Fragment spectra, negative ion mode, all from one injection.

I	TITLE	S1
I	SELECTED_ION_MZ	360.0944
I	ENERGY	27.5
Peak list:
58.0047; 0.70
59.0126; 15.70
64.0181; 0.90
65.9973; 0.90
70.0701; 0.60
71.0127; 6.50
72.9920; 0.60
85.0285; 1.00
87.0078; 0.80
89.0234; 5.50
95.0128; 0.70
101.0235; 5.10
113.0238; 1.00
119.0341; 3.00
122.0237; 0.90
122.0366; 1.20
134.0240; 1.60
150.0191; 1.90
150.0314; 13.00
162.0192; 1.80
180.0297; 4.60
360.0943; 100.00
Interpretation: Candidate ion formulas, none certain: C15H14N5O6- (82% of fragment height). Small ions: 150.0314 C6H4N3O2-.

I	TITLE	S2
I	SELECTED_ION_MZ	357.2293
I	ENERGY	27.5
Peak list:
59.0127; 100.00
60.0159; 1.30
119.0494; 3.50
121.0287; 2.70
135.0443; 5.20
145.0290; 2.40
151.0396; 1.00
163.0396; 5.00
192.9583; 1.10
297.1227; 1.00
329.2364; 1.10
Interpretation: Candidate ion formulas, none certain: C20H29N4O2- (68% of fragment height).

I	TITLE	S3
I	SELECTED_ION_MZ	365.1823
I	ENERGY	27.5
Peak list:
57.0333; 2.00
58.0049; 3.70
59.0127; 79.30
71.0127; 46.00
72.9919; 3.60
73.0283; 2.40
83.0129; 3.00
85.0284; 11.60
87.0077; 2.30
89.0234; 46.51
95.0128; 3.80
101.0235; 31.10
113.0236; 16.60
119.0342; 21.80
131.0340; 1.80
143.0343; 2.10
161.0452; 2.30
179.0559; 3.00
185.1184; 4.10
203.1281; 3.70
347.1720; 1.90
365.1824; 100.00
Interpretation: Candidate ion formulas, none certain: C17H25N4O5- (94% of fragment height). The first would be C17H26N4O5 as [M-H]-.

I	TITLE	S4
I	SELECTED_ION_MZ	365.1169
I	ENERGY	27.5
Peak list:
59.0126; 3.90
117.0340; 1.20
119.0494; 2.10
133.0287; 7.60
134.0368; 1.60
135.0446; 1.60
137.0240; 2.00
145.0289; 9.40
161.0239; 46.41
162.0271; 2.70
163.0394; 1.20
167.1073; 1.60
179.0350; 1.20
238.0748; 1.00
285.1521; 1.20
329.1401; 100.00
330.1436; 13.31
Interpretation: Candidate ion formulas, none certain: C20H18ClN4O- (82% of fragment height). Mass differences fit HCl to 329.1401.

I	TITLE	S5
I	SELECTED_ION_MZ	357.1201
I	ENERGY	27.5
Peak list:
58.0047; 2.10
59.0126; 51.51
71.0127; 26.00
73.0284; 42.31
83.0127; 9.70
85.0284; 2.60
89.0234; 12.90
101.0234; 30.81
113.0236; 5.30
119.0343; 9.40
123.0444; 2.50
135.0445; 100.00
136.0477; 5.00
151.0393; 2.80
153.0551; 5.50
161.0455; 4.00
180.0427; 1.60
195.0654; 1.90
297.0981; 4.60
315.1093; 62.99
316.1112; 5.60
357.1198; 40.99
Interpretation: Candidate ion formulas, none certain: C17H17N4O5- (91% of fragment height). Mass differences fit C2H2O to 315.1093.

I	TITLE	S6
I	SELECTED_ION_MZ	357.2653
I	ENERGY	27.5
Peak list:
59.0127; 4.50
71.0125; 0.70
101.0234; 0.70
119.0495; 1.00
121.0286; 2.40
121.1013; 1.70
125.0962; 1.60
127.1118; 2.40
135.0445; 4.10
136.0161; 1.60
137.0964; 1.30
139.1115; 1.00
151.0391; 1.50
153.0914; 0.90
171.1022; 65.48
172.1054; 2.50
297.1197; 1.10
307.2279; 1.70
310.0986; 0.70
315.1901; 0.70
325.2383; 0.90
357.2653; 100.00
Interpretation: Ion C20H37O5-, likely [M-H]- of C20H38O5; structure open.
Peaks: m/z 135.0445 C8H7O2-; m/z 171.1022 C9H15O3-; m/z 357.2653 C20H37O5- (precursor)
Ranked candidates for C20H38O5 [M-H]-: 13-ethoxy-9,10-dihydroxyoctadec-11-enoic acid, CCCCCC(C=CC(O)C(O)CCCCCCCC(=O)O)OCC, p=29%; 9,13-Dihydroxy-10-ethoxy-11-octadecenoic acid, CCCCCC(O)C=CC(OCC)C(O)CCCCCCCC(=O)O, p=25%; not listed, p=46%

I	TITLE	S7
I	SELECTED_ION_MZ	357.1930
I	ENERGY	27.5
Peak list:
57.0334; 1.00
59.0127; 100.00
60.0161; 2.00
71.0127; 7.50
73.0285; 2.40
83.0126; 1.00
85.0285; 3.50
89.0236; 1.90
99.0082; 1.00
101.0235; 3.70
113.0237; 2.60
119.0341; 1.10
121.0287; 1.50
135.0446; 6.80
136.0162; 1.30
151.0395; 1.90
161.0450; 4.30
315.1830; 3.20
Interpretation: Candidate ion formulas, none certain: C19H25N4O3- (88% of fragment height). The first would be C19H26N4O3 as [M-H]-.

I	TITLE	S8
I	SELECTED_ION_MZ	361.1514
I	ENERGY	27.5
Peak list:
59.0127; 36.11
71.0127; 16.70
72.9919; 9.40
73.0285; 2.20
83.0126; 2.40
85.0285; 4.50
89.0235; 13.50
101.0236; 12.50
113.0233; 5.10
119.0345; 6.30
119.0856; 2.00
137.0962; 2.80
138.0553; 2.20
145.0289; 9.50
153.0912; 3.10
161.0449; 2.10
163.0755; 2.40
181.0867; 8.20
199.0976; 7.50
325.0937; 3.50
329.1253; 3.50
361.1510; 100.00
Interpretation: Candidate ion formulas, none certain: C17H21N4O5- (85% of fragment height).

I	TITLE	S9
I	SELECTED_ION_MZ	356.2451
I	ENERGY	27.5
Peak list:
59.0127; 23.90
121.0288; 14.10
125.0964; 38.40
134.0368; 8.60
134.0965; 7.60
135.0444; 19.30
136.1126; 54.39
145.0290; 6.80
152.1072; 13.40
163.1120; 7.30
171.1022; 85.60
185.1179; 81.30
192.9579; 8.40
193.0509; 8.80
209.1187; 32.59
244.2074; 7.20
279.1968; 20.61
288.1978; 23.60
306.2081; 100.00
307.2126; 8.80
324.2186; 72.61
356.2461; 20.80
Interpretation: Mass differences fit CH4O to 324.2186.

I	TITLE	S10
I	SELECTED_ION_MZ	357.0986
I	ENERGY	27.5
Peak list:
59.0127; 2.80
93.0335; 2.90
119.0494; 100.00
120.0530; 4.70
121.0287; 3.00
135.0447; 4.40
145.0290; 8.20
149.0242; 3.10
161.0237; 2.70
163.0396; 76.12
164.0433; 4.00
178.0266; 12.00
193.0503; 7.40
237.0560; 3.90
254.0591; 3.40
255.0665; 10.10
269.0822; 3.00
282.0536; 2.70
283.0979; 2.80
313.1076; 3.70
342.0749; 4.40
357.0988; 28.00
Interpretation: Ion C19H17O7-, likely [M-H]- of C19H18O7; structure open.
Peaks: m/z 119.0494 C8H7O-; m/z 135.0447 C8H7O2-; m/z 145.0290 C9H5O2-; m/z 163.0396 C9H7O3-; m/z 178.0266 C9H6O4-•; m/z 193.0503 C10H9O4-; m/z 255.0665 C15H11O4-; m/z 357.0988 C19H17O7- (precursor)

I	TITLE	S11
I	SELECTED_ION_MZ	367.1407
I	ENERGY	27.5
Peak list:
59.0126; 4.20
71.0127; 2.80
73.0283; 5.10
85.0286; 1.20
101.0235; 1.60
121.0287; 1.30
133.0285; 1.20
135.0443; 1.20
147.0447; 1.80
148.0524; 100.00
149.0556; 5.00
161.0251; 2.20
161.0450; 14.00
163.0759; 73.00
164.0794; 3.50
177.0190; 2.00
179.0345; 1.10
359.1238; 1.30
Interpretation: Candidate ion formulas, none certain: C19H19N4O4- (85% of fragment height).

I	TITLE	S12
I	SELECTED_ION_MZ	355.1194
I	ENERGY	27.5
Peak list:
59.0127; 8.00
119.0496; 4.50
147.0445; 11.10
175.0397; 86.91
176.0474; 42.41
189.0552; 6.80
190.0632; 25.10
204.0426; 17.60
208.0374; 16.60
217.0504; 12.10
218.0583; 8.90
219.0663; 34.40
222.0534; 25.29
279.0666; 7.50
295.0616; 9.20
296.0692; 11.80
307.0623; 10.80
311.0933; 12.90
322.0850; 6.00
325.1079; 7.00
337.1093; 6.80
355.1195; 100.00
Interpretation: Tentatively Balanophonin, COc1cc(C2Oc3c(OC)cc(C=CC=O)cc3C2CO)ccc1O or a related isomer (C20H20O6, [M-H]-).
Peaks: m/z 119.0496 C8H7O-; m/z 147.0445 C9H7O2-; m/z 175.0397 C10H7O3-; m/z 176.0474 C10H8O3-•; m/z 189.0552 C11H9O3-; m/z 190.0632 C11H10O3-•; m/z 204.0426 C11H8O4-•; m/z 208.0374 C10H8O5-•; m/z 217.0504 C12H9O4-; m/z 218.0583 C12H10O4-•; m/z 219.0663 C12H11O4-; m/z 222.0534 C11H10O5-•; m/z 279.0666 C17H11O4- (C3H8O2 lost); m/z 295.0616 C17H11O5- (C3H8O lost); m/z 296.0692 C17H12O5-•; m/z 307.0623 C18H11O5- (C2H8O lost); m/z 311.0933 C18H15O5- (C2H4O lost); m/z 325.1079 C19H17O5- (CH2O lost); m/z 337.1093 C20H17O5- (H2O lost); m/z 355.1195 C20H19O6- (precursor)
Ranked candidates for C20H20O6 [M-H]-: Balanophonin, COc1cc(C2Oc3c(OC)cc(C=CC=O)cc3C2CO)ccc1O, p=20%; Melianoninol, COc1ccc2c(c1)C(CO)C(c1cc(O)c(C=CC=O)cc1OC)O2, p=7%; COc1cc(O)cc(C2Oc3c(OC)cc(C=CC=O)cc3C2CO)c1, p=4%; COc1cc(C2Oc3c(OC)ccc(C=CC=O)c3C2CO)ccc1O, p=4%; not listed, p=65%

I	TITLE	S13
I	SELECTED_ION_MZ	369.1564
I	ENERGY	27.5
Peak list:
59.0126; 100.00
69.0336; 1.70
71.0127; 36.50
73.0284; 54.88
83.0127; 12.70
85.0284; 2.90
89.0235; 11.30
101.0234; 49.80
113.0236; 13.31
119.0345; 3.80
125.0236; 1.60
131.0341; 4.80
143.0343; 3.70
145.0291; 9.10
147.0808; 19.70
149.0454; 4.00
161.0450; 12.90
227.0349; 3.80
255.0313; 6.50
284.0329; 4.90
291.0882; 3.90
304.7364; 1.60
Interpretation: Ion C18H25O8-, likely [M-H]- of C18H26O8; structure open.

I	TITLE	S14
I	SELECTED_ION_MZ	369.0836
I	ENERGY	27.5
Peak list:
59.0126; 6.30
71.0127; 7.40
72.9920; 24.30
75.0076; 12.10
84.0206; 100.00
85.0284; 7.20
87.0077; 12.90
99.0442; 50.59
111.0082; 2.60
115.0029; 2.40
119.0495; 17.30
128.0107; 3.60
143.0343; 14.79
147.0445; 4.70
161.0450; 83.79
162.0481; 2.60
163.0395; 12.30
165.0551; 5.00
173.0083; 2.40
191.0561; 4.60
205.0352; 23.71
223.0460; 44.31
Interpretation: Ion C16H17O10-, likely [M-H]- of C16H18O10; structure open.

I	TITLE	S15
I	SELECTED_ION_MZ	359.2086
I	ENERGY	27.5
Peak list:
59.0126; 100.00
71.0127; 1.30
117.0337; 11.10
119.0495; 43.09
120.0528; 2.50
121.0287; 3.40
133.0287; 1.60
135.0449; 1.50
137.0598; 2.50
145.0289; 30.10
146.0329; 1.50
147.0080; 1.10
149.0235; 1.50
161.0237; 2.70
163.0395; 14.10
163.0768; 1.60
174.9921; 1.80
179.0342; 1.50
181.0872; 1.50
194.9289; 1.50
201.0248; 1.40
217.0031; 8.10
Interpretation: Candidate ion formulas, none certain: C19H27N4O3- (82% of fragment height).

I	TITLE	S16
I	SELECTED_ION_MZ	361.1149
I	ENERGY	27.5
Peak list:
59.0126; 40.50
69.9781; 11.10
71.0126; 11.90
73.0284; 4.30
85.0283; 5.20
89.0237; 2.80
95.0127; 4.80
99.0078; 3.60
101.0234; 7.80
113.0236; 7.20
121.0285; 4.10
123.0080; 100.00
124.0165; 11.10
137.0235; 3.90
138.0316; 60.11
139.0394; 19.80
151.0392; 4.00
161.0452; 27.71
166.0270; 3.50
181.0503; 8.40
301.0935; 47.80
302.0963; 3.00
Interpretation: Candidate ion formulas, none certain: C16H17N4O6- (89% of fragment height). Mass differences fit C2H4O2 to 301.0935.

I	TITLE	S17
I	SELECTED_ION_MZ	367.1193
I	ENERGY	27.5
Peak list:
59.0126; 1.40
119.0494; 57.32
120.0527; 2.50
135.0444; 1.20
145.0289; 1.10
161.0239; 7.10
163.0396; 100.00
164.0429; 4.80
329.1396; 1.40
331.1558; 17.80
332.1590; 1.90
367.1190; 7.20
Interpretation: Ion C21H19O6-, likely [M-H]- of C21H20O6; structure open.
Peaks: m/z 119.0494 C8H7O-; m/z 161.0239 C9H5O3-; m/z 163.0396 C9H7O3-; m/z 367.1190 C21H19O6- (precursor)

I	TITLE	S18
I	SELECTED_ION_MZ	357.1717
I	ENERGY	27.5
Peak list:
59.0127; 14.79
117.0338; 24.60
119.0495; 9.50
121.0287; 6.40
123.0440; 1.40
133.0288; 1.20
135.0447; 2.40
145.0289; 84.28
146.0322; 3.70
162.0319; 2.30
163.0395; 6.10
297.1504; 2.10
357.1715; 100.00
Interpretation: Candidate ion formulas, none certain: C22H21N4O- (74% of fragment height).

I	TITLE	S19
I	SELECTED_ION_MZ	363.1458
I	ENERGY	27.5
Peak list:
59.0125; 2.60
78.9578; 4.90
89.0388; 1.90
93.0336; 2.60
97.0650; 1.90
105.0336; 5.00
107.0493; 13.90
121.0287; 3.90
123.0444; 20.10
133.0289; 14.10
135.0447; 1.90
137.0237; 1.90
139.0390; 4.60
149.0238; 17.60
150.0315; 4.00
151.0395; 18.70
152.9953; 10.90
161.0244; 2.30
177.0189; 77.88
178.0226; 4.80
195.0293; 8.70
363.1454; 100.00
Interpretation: Candidate ion formulas, none certain: C12H23N6O5S- (86% of fragment height). Small ions: 150.0315 C6H4N3O2-.

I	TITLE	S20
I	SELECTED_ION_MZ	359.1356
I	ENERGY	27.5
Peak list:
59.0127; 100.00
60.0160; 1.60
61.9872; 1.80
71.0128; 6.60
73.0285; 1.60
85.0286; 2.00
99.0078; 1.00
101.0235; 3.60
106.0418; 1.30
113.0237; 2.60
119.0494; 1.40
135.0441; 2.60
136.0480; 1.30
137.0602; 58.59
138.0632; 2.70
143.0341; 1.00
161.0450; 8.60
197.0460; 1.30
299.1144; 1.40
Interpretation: Candidate ion formulas, none certain: C17H19N4O5- (87% of fragment height).

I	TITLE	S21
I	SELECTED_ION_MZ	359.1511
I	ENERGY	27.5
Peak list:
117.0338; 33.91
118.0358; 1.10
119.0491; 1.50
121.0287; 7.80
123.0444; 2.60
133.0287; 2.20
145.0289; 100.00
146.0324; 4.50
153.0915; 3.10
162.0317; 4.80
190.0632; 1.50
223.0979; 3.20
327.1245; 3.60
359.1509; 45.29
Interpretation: Candidate ion formulas, none certain: C21H19N4O2- (82% of fragment height). If C21H19N4O2-: main product ions: 162.0317 C7H4N3O2-, 145.0289 C9H5O2-.

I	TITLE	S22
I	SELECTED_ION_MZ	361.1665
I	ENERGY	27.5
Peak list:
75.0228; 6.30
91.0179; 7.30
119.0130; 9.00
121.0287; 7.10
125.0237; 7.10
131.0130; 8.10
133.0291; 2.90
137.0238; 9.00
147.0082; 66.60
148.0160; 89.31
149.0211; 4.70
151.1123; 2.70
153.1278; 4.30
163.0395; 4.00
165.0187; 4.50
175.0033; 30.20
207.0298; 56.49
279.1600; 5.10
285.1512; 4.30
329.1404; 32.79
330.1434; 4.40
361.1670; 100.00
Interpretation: Best ion formula, uncertain: C20H25O6-.
Peaks: m/z 121.0287 C7H5O2-; m/z 125.0237 C6H5O3-; m/z 137.0238 C7H5O3-; m/z 153.1278 C10H17O-; m/z 163.0395 C9H7O3-; m/z 165.0187 C8H5O4-; m/z 207.0298 C10H7O5-; m/z 279.1600 C16H23O4- (C4H2O2 lost); m/z 329.1404 C19H21O5- (CH4O lost); m/z 361.1670 C20H25O6- (precursor)
Ranked candidates for C20H26O6 [M-H]-: COC(=O)Cc1ccc(=O)oc1CC(=O)OCC=C(C)CCC=C(C)C, p=32%; not listed, p=68%

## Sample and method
Species named by the depositors: Michelia maudiae
Instrument: Q Exactive
Project: Reference metabolome of Michelia maudiae, several tissues, redundant spectra removed
